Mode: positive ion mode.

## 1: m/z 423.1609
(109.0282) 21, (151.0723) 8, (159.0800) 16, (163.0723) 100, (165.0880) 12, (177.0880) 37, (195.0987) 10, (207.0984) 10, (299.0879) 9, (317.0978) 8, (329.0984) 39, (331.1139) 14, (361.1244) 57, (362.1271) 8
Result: Small ions: 109.0282 C6H5O2+. Ranked ion formulas (unconfirmed): C19H28NaO9+ 0.38. RT 247 s.

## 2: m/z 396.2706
(81.0696) 1 C6H9+, (95.0853) 1 C7H11+, (107.0854) 1 C8H11+, (121.1009) 1 C9H13+, (151.0736) 2, (163.0732) 1 C8H12NaO2+, (177.0884) 1 C9H14NaO2+, (197.0802) 2 C10H13O4+, (201.1114) 2 C10H17O4+, (238.1408) 1 C11H21NNaO3+, (317.0975) 1, (333.2391) 1 C19H34NaO3+ (loss of CH5NO2), (377.2293) 1, (396.2714) 100 C20H39NNaO5+ precursor
Result: Likely formula C20H39NO5 ([M+Na]+, ion C20H39NNaO5+). Another ion of the same compound would help confirm this. RT 248 s.

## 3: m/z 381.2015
(69.0698) 5 C5H9+, (86.0962) 17 C5H12N+, (108.0441) 3 C6H6NO+, (123.0801) 3 C8H11O+, (132.1016) 10 C6H14NO2+, (136.0390) 25 C7H6NO2+, (140.1066) 5 C8H14NO+, (154.0494) 12 C7H8NO3+, (179.0697) 11 C10H11O3+, (317.1847) 3 C18H25N2O3+ (loss of CH2O2 + H2O), (335.1954) 19 C18H27N2O4+ (loss of CH2O2), (363.1901) 45 C19H27N2O5+ (loss of H2O), (364.1933) 6, (381.2003) 100 C19H29N2O6+ precursor
Result: Ion formula probably C19H29N2O6+. This scan alone may not settle the call. RT 248 s.

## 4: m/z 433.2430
(58.0653) 100 C3H8N+, (115.0863) 16 C5H11N2O+, (132.0804) 14 C9H10N+, (134.0962) 13 C9H12N+, (141.0655) 17 C6H9N2O2+, (160.0753) 92 C10H10NO+, (169.0603) 23 C7H9N2O3+, (171.1487) 20 C9H19N2O+, (199.1436) 24 C10H19N2O2+, (210.1595) 15 C11H20N3O+, (214.1180) 46 C9H16N3O3+, (217.0967) 17 C12H13N2O2+, (238.1543) 38 C12H20N3O2+, (415.2328) 21 C22H31N4O4+ (loss of H2O)
Result: [M+H]+ of C22H32N4O5; a weak lead is CC(C)CC1NC(=O)C(C)N(C)C(=O)CNC(=O)C(C(O)c2ccccc2)N(C)C1=O or something close to it. Class: Carboxylic acids and derivatives. RT 250 s.
Structure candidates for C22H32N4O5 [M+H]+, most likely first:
- CC(C)CC1NC(=O)C(C)N(C)C(=O)CNC(=O)C(C(O)c2ccccc2)N(C)C1=O (66%)
- not listed (34%)

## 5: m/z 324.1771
(112.0366) 3, (167.0674) 9 C7H12NaO3+, (209.1507) 91 C11H22NaO2+, (210.1541) 6, (238.1043) 13 C10H17NNaO4+ (loss of C5H10O), (253.1403) 87 C12H22NaO4+ (loss of C3H5NO), (254.1438) 6, (324.1770) 100 C15H27NNaO5+ precursor
Result: Likely formula C15H27NO5 ([M+Na]+, ion C15H27NNaO5+). RT 251 s.
Structure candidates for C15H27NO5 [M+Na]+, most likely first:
- CC(NC(=O)C(C)C1CCC(CC(O)C(C)C)O1)C(=O)O (in silico) (6%)
- CCC(O)C(C)C1CCC(C(C)C(=O)NC(C)C(=O)O)O1 (in silico) (5%)
- not listed (89%)

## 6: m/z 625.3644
(209.1506) 29 C11H22NaO2+, (238.1043) 5 C10H17NNaO4+, (253.1403) 33 C12H22NaO4+, (324.1770) 100 C15H27NNaO5+, (325.1803) 9
Result: Ion formula probably C30H54N2NaO10+. Class: Carboxylic acids and derivatives. RT 252 s.

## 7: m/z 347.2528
(71.0854) 9 C5H11+, (90.0547) 100 C3H8NO2+, (95.0853) 11 C7H11+, (97.1010) 29 C7H13+, (125.0958) 62 C8H13O+, (139.1115) 13 C9H15O+, (167.1426) 91 C11H19O+, (186.0758) 10 C8H12NO4+, (195.1375) 22, (198.1120) 21, (213.1478) 9 C12H21O3+, (216.1225) 45 C10H18NO4+, (284.1849) 81 C15H26NO4+ (loss of C2H9NO), (302.1951) 15 C15H28NO5+ (loss of C2H7N)
Result: Ion formula probably C17H35N2O5+. This scan alone may not settle the call. RT 252 s.

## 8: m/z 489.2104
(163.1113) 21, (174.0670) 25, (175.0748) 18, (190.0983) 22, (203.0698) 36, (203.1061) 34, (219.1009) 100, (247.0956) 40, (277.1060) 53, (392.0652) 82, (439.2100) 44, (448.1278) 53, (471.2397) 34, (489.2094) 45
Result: Small ions: 163.1113 C11H15O+. RT 254 s.

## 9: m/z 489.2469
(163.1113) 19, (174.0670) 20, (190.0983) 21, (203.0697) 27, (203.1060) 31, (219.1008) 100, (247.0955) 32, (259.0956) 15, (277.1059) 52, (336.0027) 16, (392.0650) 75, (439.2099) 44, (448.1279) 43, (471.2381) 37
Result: Small ions: 163.1113 C11H15O+. RT 255 s.

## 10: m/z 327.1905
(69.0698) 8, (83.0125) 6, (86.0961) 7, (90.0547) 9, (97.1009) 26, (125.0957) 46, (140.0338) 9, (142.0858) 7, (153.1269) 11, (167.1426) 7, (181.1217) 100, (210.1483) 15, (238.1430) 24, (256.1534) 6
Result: Ranked ion formulas (unconfirmed): C16H27N2O5+ 0.74. The first would be C16H26N2O5 as [M+H]+. Assuming C16H27N2O5+: assigned ions: 256.1534 C13H22NO4+, 238.1430 C13H20NO3+, 210.1483 C12H20NO2+, 181.1217 C11H17O2+, 167.1426 C11H19O+, 153.1269 C10H17O+, 142.0858 C7H12NO2+, 140.0338 C6H6NO3+, 125.0957 C8H13O+, 97.1009 C7H13+, 90.0547 C3H8NO2+, 86.0961 C5H12N+, 83.0125 C4H3O2+, 69.0698 C5H9+. RT 255 s.

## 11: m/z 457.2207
(159.0799) 7 C11H11O+, (161.0956) 4 C11H13O+, (187.0749) 11 C12H11O2+, (203.1061) 8 C13H15O2+, (205.0854) 7 C12H13O3+, (215.0697) 12 C13H11O3+, (219.1008) 10 C13H15O3+, (233.0802) 11 C13H13O4+, (249.1113) 9 C14H17O4+, (259.0957) 10 C15H15O4+, (277.1062) 78 C15H17O5+, (278.1096) 8, (439.2099) 7 C26H31O6+ (loss of H2O), (457.2206) 100 C26H33O7+ precursor
Result: Composition C26H33O7+; not identified further. This scan alone may not settle the call. RT 256 s.

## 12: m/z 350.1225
(86.0962) 25 C5H12N+, (99.0438) 31 C5H7O2+, (132.0440) 26 C8H6NO+, (146.0596) 35 C9H8NO+, (150.0545) 35 C8H8NO2+, (192.0650) 54 C10H10NO3+, (214.0493) 26 C12H8NO3+, (228.0648) 32 C13H10NO3+, (256.0596) 41 C14H10NO4+ (loss of C3H10O3), (258.0753) 30 C14H12NO4+ (loss of C3H8O3), (274.0703) 100 C14H12NO5+ (loss of C3H8O2), (303.1364) 84, (318.0960) 60 C16H16NO6+ (loss of CH4O), (350.1223) 42 C17H20NO7+ precursor
Result: Likely formula C17H19NO7 ([M+H]+, ion C17H20NO7+). RT 257 s.

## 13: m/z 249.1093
(93.0697) 6 C7H9+, (95.0853) 10 C7H11+, (105.0696) 7 C8H9+, (107.0488) 9 C7H7O+, (109.1009) 11 C8H13+, (119.0852) 9 C9H11+, (133.1008) 9 C10H13+, (139.0750) 10 C8H11O2+, (189.0884) 10 C10H14NaO2+ (loss of C2H4O2), (189.1633) 34, (190.0857) 33, (207.0987) 12 C10H16NaO3+ (loss of C2H2O), (231.1376) 10, (249.1089) 100 C12H18NaO4+ precursor
Result: Likely formula C12H18O4 ([M+Na]+, ion C12H18NaO4+). Another ion of the same compound would help confirm this. RT 259 s.

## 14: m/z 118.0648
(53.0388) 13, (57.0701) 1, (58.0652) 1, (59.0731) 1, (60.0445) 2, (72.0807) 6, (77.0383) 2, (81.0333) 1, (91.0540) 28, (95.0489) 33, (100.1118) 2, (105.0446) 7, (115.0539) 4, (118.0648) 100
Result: Composition C8H8N+; not identified further. RT 259 s.

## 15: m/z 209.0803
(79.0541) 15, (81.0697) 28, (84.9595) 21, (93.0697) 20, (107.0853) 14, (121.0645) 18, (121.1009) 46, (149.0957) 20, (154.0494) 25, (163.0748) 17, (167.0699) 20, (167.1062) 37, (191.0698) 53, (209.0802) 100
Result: Precursor loses H2O to 191.0698, C2H2O to 167.0699, CH2O2 to 163.0748. Small ions: 154.0494 C7H8NO3+, 149.0957 C10H13O+, 121.1009 C9H13+, 121.0645 C8H9O+, 107.0853 C8H11+, 93.0697 C7H9+, 81.0697 C6H9+, 79.0541 C6H7+. RT 259 s.

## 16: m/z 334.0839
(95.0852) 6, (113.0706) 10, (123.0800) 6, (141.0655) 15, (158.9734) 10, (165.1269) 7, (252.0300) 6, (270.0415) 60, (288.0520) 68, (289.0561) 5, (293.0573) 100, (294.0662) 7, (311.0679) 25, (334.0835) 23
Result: Small ions: 141.0655 C6H9N2O2+, 123.0800 C8H11O+, 113.0706 C5H9N2O+, 95.0852 C7H11+. RT 260 s.

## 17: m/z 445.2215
(74.0963) 31, (85.0646) 30 C5H9O+, (93.0697) 34 C7H9+, (95.0853) 31 C7H11+, (107.0854) 32 C8H11+, (123.0438) 31 C7H7O2+, (149.0226) 34 C8H5O3+, (165.0906) 41 C10H13O2+, (390.0703) 99, (408.2600) 42, (409.2717) 52, (426.2710) 34, (427.2830) 100, (445.2194) 46 C25H33O7+ precursor
Result: Ion formula probably C25H33O7+. This scan alone may not settle the call. RT 260 s.

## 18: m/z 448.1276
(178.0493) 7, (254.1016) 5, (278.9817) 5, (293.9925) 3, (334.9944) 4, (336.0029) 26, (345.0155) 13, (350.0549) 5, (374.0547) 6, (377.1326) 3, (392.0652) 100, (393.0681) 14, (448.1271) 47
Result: Likely metal adduct ion. RT 261 s.

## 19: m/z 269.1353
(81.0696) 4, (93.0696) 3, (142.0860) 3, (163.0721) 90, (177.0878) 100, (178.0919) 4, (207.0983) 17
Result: Ranked ion formulas (unconfirmed): C12H22NaO5+ 0.09. RT 263 s.

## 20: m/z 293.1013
(81.0697) 10 C6H9+, (95.0852) 13 C7H11+, (107.0852) 7 C8H11+, (109.1009) 10 C8H13+, (121.1009) 6 C9H13+, (145.1008) 7 C11H13+, (201.0904) 8 C13H13O2+ (loss of C2H4O4), (213.0904) 6 C14H13O2+ (loss of CH4O4), (229.0852) 24 C14H13O3+ (loss of CH2O2 + H2O), (239.0696) 7 C15H11O3+ (loss of 3 H2O), (257.0801) 100 C15H13O4+ (loss of 2 H2O), (258.0835) 7, (275.0907) 38 C15H15O5+ (loss of H2O), (275.1999) 21
Result: [M+H]+ of C15H16O6, probably Altenuene, COc1cc(O)c2c(c1)C1=CC(O)C(O)CC1(C)OC2=O. RT 263 s.
Structure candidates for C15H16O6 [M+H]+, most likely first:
- Altenuene, COc1cc(O)c2c(c1)C1=CC(O)C(O)CC1(C)OC2=O (87%)
- not listed (13%)

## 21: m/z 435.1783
(91.0540) 35 C7H7+, (117.0697) 15 C9H9+, (131.0852) 73 C10H11+, (133.1010) 17 C10H13+, (159.0801) 100 C11H11O+, (174.0671) 16 C11H10O2+•, (203.1060) 18 C13H15O2+, (231.1007) 17 C14H15O3+, (259.0959) 15 C15H15O4+, (321.0962) 14, (363.1943) 28 C24H27O3+ (loss of C2O3), (364.0826) 16, (375.1877) 49, (435.1846) 47
Result: Ion formula probably C26H27O6+. RT 265 s.

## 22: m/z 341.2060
(55.0544) 29 C4H7+, (83.0853) 45 C6H11+, (97.1009) 100 C7H13+, (101.0707) 21 C4H9N2O+, (111.0801) 26 C7H11O+, (112.0754) 20 C6H10NO+, (125.0958) 69 C8H13O+, (140.0702) 53 C7H10NO2+, (141.0652) 28 C6H9N2O2+, (142.0859) 56 C7H12NO2+, (167.1425) 51 C11H19O+, (181.1218) 19 C11H17O2+, (252.1587) 44 C14H22NO3+ (loss of C3H7NO2), (266.1743) 84 C15H24NO3+ (loss of C2H5NO2)
Result: Ion formula probably C17H29N2O5+. Another ion of the same compound would help confirm this. RT 266 s.

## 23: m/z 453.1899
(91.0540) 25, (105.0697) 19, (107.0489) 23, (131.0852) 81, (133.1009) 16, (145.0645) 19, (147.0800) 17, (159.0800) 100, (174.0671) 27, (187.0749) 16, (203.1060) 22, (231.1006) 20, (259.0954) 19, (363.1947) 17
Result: Ranked ion formulas (unconfirmed): C26H29O7+ 0.89. Assuming C26H29O7+: fragments: 363.1947 C24H27O3+, 259.0954 C15H15O4+, 231.1006 C14H15O3+, 203.1060 C13H15O2+, 187.0749 C12H11O2+, 159.0800 C11H11O+, 147.0800 C10H11O+, 145.0645 C10H9O+, 133.1009 C10H13+, 131.0852 C10H11+, 107.0489 C7H7O+, 105.0697 C8H9+, 91.0540 C7H7+. RT 266 s.

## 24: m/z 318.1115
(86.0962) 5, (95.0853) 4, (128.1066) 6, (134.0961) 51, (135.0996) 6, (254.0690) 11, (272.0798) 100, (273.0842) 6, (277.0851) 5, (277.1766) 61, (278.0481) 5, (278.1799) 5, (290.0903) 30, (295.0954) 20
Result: Small ions: 134.0961 C9H12N+, 128.1066 C7H14NO+, 86.0962 C5H12N+. RT 266 s.

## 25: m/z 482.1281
(81.0333) 100 C5H5O+, (85.0282) 6 C4H5O2+, (109.0281) 22 C6H5O2+, (127.0386) 33 C6H7O3+, (139.0386) 7 C7H7O3+, (155.0334) 50 C7H7O4+, (157.0492) 7 C7H9O4+, (285.1841) 4, (287.1996) 8, (303.1942) 8, (305.2102) 6, (311.0750) 5 C14H15O8+, (463.3027) 4, (482.1279) 19 C21H24NO12+ precursor
Result: Ion formula probably C21H24NO12+. RT 267 s.
Structure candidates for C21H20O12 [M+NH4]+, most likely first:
- O=C(OC1CC(O)(C(=O)O)CC(OC(=O)c2ccc(O)c(O)c2)C1O)c1ccc(O)c(O)c1 (9%)
- O=C(OC1CC(O)(C(=O)O)CC(O)C1OC(=O)c1ccc(O)c(O)c1)c1ccc(O)c(O)c1 (6%)
- not listed (85%)

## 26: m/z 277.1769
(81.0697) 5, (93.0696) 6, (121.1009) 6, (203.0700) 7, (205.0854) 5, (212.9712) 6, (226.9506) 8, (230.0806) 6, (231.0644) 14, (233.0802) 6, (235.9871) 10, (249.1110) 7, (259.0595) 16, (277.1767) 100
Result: Ion formula probably C15H26NaO3+. This scan alone may not settle the call. RT 267 s.

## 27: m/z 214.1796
(67.0541) 15 C5H7+, (69.0697) 15 C5H9+, (81.0696) 37 C6H9+, (83.0853) 17 C6H11+, (85.0645) 19 C5H9O+, (95.0852) 80 C7H11+, (97.0645) 10 C6H9O+, (109.1009) 19 C8H13+, (119.0852) 10 C9H11+ (loss of C3H13NO2), (133.1008) 10 C10H13+ (loss of C2H11NO2), (161.1319) 40 C12H17+ (loss of 2 H2O + NH3), (172.0963) 100, (179.1424) 22 C12H19O+ (loss of H2O + NH3), (197.1531) 10 C12H21O2+ (loss of NH3)
Result: Composition C12H24NO2+; not identified further. RT 269 s.

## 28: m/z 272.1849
(62.0601) 51 C2H8NO+, (81.0697) 13 C6H9+, (86.0962) 26 C5H12N+, (95.0853) 11 C7H11+, (133.1008) 19 C10H13+, (142.0318) 25, (147.1164) 19 C11H15+, (151.1112) 12 C10H15O+, (170.0265) 50, (193.1219) 25 C12H17O2+ (loss of C2H9NO2), (208.1689) 11 C13H22NO+ (loss of CH2O2 + H2O), (236.1638) 100 C14H22NO2+ (loss of 2 H2O), (254.1743) 66 C14H24NO3+ (loss of H2O), (272.1852) 16 C14H26NO4+ precursor
Result: Tentatively the lipid NAE 12:2;O2 (C14H25NO4, [M+H]+). RT 271 s.

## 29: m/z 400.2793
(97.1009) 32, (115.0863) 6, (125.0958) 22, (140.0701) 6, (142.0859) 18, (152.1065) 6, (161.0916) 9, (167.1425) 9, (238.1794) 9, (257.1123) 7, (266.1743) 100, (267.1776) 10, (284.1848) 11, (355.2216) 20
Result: Precursor loses C2H7N to 355.2216. Ranked ion formulas (unconfirmed): C20H38N3O5+ 0.63. The first would be C20H37N3O5 as [M+H]+. Assuming C20H38N3O5+: fragments: 355.2216 C18H31N2O5+, 284.1848 C15H26NO4+, 266.1743 C15H24NO3+, 257.1123 C11H17N2O5+, 238.1794 C14H24NO2+, 167.1425 C11H19O+, 161.0916 C6H13N2O3+, 152.1065 C9H14NO+, 142.0859 C7H12NO2+, 140.0701 C7H10NO2+, 125.0958 C8H13O+, 115.0863 C5H11N2O+, 97.1009 C7H13+. RT 271 s.

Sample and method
Organism: Alternaria
Mass spectrometer: Q Exactive
This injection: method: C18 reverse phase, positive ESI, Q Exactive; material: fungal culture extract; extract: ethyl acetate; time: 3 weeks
Project: Chemical and Genetic Fungal Diversity
Tags: LCMS, ALTERNARIA
MassIVE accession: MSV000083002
